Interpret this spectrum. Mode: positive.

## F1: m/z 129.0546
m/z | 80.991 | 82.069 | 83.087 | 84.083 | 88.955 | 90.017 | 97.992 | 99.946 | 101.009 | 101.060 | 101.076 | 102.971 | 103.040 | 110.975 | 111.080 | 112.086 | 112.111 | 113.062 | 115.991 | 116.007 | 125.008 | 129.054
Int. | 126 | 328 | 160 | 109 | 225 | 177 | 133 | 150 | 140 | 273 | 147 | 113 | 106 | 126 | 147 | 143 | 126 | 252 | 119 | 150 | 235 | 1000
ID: Ion formula probably C6H9O3+. This spectrum alone may not be enough to confirm it. Some main peaks are unassigned, so the spectrum may be mixed. Retention 56 s.

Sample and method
Species: Homo sapiens
Mass spectrometer: maXis
Sample: clinical group: vaginal birth; material: stool; extract: 90% EtOH; treatment: antibiotic use within <6 months
Title: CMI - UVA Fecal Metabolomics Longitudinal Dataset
